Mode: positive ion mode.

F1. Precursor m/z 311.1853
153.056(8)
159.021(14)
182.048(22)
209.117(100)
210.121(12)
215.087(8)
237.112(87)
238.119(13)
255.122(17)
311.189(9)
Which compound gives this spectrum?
Ion formula probably C17H27O5+. RT = 276 s

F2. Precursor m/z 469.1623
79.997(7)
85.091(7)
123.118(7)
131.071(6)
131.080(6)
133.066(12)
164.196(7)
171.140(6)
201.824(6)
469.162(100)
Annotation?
Ion formula probably C24H30KO7+. Another ion of the same compound would help confirm this. RT = 281 s

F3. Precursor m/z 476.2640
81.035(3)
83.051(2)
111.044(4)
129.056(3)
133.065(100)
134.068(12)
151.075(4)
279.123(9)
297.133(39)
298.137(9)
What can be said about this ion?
Ion formula probably C26H38NO7+. Confidence 0.52. RT = 280 s.
Peaks: 297.133: C15H21O6+; 279.123: C15H19O5+; 151.075: C9H11O2+; 133.065: C9H9O+

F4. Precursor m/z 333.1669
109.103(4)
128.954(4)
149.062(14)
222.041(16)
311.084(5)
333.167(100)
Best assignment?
Ion formula probably C17H26NaO5+. Another ion of the same compound would help confirm this. RT = 277 s

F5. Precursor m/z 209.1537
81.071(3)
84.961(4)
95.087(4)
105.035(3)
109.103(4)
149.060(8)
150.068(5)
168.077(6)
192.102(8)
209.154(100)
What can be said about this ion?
The ion is C13H21O2+. This scan alone may not settle the call. RT = 271 s

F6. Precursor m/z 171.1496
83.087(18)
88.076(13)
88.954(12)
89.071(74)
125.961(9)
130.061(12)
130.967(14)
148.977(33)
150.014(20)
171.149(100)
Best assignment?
Likely formula C9H18N2O ([M+H]+, ion C9H19N2O+). RT = 272 s

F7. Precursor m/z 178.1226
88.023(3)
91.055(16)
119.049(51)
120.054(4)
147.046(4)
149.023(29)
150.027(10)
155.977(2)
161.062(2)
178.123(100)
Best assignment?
The ion is C11H16NO+. This scan alone may not settle the call. Confidence 0.96. RT = 271 s.
Peaks: 178.123: precursor; 119.049: C8H7O+; 91.055: C7H7+

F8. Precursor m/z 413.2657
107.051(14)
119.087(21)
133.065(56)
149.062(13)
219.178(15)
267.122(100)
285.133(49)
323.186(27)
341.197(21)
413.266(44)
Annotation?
The ion is C24H38NaO4+. This scan alone may not settle the call. Some main peaks are unassigned, so the spectrum may be mixed. RT = 280 s

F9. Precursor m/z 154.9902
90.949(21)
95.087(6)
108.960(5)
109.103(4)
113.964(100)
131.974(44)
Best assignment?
Reads as iron adduct ion (FeC4H7N2O+). Confidence 0.92. RT = 273 s

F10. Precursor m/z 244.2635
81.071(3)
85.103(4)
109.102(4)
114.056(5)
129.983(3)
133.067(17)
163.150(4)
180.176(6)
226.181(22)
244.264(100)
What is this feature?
Ion formula probably C15H34NO+. This scan alone may not settle the call. RT = 278 s

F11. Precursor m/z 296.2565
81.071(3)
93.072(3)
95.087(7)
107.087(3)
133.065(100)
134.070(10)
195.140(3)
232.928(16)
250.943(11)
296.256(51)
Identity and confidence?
Ion formula probably C16H35NNaO2+. Another ion of the same compound would help confirm this. RT = 270 s

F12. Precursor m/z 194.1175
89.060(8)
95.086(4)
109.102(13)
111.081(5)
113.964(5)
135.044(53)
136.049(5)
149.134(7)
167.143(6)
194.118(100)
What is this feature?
Likely formula C11H16NO2 ([M]+, ion C11H16NO2+). Confidence 0.77. RT = 282 s.
Possible structures for C11H16NO2 [M]+ (probability): (4-carboxyphenyl)methyl-trimethylazanium, C[N+](C)(C)Cc1ccc(C(=O)O)cc1, p=46%; none of these, p=54%
Peaks: 194.118: precursor; 135.044: C8H7O2+; 111.081: C7H11O+; 109.102: C8H13+; 95.086: C7H11+

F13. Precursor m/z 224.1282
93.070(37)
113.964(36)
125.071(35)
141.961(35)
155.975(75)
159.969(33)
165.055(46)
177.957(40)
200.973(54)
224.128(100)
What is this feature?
Ion formula probably C12H18NO3+. Another ion of the same compound would help confirm this. Some main peaks are unassigned, so the spectrum may be mixed. RT = 278 s

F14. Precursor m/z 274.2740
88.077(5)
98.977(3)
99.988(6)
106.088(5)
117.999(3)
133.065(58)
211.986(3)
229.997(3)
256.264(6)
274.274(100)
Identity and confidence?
The ion is C16H36NO2+. RT = 281 s

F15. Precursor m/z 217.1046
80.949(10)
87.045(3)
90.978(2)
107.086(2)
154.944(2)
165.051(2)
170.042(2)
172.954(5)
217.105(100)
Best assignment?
Reads as inorganic or metal-containing ion. This scan alone may not settle the call. Confidence 0.78. RT = 278 s

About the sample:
Listed for the study as a whole: Homo sapiens, environmental samples
Mass spectrometer: Orbitrap (Q-Exactive)
Study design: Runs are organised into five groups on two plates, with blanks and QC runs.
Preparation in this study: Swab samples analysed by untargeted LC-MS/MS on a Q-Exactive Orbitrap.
Material: swab
